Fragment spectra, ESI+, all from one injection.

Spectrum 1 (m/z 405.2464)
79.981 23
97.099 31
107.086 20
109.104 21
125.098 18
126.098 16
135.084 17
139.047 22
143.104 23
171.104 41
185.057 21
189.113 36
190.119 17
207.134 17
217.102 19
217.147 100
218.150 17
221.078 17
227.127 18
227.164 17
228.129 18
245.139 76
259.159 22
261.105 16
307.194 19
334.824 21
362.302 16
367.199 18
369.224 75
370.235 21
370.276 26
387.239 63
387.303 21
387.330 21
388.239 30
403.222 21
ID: Tentative composition C21H35F2O5+. A better scan would help confirm this. Much of the strong signal is not assigned to this ion. RT = 4.2 min

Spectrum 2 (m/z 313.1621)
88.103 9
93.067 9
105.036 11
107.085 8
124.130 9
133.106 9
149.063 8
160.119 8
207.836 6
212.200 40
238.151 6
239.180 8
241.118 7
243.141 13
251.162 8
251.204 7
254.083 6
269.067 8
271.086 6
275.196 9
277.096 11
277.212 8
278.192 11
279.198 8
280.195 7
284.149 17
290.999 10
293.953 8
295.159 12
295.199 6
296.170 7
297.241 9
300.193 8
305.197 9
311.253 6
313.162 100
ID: Tentative composition C14H26NaO6+. This ion alone may not settle the call. Much of the strong signal is not assigned to this ion. RT = 4.1 min

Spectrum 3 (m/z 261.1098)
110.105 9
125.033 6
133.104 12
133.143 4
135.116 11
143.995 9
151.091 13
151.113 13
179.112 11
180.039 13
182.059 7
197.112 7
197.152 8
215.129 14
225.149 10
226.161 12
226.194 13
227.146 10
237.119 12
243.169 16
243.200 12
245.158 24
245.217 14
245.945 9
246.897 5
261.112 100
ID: Tentative composition C13H18NaO4+. A better scan would help confirm this. Much of the strong signal is not assigned to this ion. RT = 4.2 min

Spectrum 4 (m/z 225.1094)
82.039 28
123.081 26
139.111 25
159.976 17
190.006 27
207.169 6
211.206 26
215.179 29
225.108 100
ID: The ion is C10H18NaO4+. This ion alone may not settle the call. RT = 4.0 min

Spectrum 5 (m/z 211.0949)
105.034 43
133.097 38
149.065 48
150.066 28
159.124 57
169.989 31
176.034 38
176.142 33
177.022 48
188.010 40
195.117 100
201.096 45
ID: Tentative composition C11H15O4+. A better scan would help confirm this. Much of the strong signal is not assigned to this ion. RT = 4.2 min

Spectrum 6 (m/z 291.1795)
97.102 44 C7H13+
98.109 15
107.069 12
107.088 19
111.086 12
123.085 10
125.095 21 C8H13O+
126.096 13
131.121 10
133.830 9
135.079 12 C9H11O+
137.964 11
143.104 11
153.090 9 C9H13O2+
154.089 11
160.061 10
171.102 8 C9H15O3+
171.133 14
189.111 30 C9H17O4+
192.088 12
199.133 11 C11H19O3+ loss of C3H8O3
209.119 10 C12H17O3+ loss of C2H10O3
217.088 9
217.143 68 C11H21O4+ loss of C3H6O2
220.032 13
227.132 36
228.126 13
245.139 29 C12H21O5+ loss of C2H6O
246.138 11
257.188 10
272.715 11
273.171 100 C14H25O5+ loss of H2O
273.209 12
274.179 15
275.173 9
275.259 9
ID: C14H27O6+; most likely C14H26O6 as [M+H]+. No structure assigned. Estimated probability 0.88. RT = 4.1 min.
Ranked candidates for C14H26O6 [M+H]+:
- 9-O-(2,3-dihydroxypropyl) 1-O-ethyl nonanedioate, CCOC(=O)CCCCCCCC(=O)OCC(O)CO (in silico) 0.11
- something else 0.89

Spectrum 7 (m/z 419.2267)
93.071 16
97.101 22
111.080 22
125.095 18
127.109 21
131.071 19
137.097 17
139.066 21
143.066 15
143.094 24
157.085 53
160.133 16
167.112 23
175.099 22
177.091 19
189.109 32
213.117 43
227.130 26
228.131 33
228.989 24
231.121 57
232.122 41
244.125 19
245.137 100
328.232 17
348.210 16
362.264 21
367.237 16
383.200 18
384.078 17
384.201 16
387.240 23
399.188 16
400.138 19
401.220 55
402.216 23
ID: Tentative composition C20H35O9+. A better scan would help confirm this. Much of the strong signal is not assigned to this ion. RT = 4.2 min

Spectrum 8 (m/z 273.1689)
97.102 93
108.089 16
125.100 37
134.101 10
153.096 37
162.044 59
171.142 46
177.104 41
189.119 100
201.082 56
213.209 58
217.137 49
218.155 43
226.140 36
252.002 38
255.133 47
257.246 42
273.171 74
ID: Tentative composition C14H25O5+. This ion alone may not settle the call. Much of the strong signal is not assigned to this ion. RT = 4.1 min

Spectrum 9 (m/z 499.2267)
102.064 10
124.077 7
133.093 7
142.097 11
161.094 9 C9H14NaO+
165.131 7
221.143 8
226.942 7
227.143 7 C16H19O+
248.142 8
249.148 8
259.124 8
261.108 100 C13H18NaO4+
261.176 9
262.112 36
277.142 8
277.824 9
278.219 10
281.178 8
286.234 7
291.189 10
299.171 9 C12H27O8+
310.202 7
342.882 7
369.202 7 C21H30NaO4+
384.752 9
389.159 7
391.260 10
399.033 8
401.276 9
411.124 9
419.140 7
453.275 9
480.344 8
483.259 7
497.194 8
ID: C26H36NaO8+; most likely C13H18O4 as [2M+Na]+. No structure assigned. Class: Benzene and substituted derivatives. This ion alone may not settle the call. Estimated probability 0.87. RT = 4.2 min

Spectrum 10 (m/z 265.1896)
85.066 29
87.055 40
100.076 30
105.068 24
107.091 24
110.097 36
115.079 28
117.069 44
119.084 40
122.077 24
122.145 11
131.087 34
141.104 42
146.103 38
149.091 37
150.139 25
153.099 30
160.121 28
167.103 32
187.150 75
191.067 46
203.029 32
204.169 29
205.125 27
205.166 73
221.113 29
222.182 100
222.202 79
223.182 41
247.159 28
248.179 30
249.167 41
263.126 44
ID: Precursor loses HNCO to 222.182. Fragments with one fitting formula: 110.097 C7H12N+, 87.055 C3H7N2O+, 85.066 C5H9O+. RT = 4.0 min

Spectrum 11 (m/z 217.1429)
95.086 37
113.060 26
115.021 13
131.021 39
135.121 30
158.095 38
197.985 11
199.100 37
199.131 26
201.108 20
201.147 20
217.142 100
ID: Tentative composition C11H21O4+. A better scan would help confirm this. RT = 4.0 min

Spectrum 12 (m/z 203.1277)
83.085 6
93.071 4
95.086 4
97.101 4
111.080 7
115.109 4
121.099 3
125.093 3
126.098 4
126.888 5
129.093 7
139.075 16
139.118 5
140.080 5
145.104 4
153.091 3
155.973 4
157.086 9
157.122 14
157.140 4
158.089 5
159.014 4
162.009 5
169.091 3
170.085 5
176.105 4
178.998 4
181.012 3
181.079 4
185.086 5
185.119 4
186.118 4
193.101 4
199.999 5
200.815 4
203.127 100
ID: The ion is C10H19O4+. RT = 4.0 min

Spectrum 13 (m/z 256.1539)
100.084 5
105.034 16 C7H5O+
109.098 4
117.089 23
120.051 6
123.043 4 C7H7O2+
132.154 5
135.105 6
145.144 4
149.057 4
163.032 4
163.075 100 C10H11O2+ loss of C3H11NO2
163.107 7
164.078 15
177.125 7
215.004 5
219.172 3
237.107 4
239.129 35 C13H19O4+ loss of NH3
239.180 6
240.134 5
241.140 4
243.721 2
ID: C13H22NO4+; most likely C13H18O4 as [M+NH4]+. No structure assigned. Class: Benzene and substituted derivatives. A better scan would help confirm this. Estimated probability 0.90. RT = 4.2 min

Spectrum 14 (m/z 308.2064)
83.086 10 C6H11+
93.019 13 C2H5O4+
93.071 11 C7H9+
97.102 24 C7H13+
107.089 24
123.118 10 C9H15+
125.095 51 C8H13O+
126.104 11
129.114 15
135.078 17
137.057 10
153.090 51 C9H13O2+
154.092 12
154.124 13 C9H16NO+
171.138 13 C10H19O2+
181.124 10
187.153 10
189.110 42
199.139 9
217.143 41 C11H21O4+ loss of C3H9NO2
225.035 12
227.126 38 C12H19O4+ loss of C2H11NO2
236.275 12
245.135 11
258.967 15
270.118 13
273.170 100 C14H25O5+ loss of H2O + NH3
274.172 29
274.228 11
282.921 9
289.184 10
290.132 14
291.118 9
291.183 16
291.247 11
297.156 11
ID: Tentative composition C14H30NO6+. Estimated probability 0.57. RT = 4.1 min.
Ranked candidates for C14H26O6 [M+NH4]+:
- 9-O-(2,3-dihydroxypropyl) 1-O-ethyl nonanedioate, CCOC(=O)CCCCCCCC(=O)OCC(O)CO (in silico) 0.11
- something else 0.89

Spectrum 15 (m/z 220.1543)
91.057 13
97.103 6
114.068 14
129.060 12
135.081 19 C9H11O+ loss of CH11NO3
139.072 14
157.082 15
157.126 15
161.064 12
185.119 14
203.128 100 C10H19O4+ loss of NH3
204.134 36
ID: Tentative composition C10H22NO4+. Estimated probability 0.87. RT = 4.0 min

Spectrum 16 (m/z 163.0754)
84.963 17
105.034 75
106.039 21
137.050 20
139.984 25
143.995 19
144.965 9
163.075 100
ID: Tentative composition C10H11O2+. Possibly formed in the source. RT = 4.2 min

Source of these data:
Organism or sample type: Homo sapiens
Mass spectrometer: maXis
Run details: time: week 5.5; method: C18 positive ESI, maXis Q-TOF; clinical group: healthy; material: skin swab, Face; treatment: common beauty products applied
Data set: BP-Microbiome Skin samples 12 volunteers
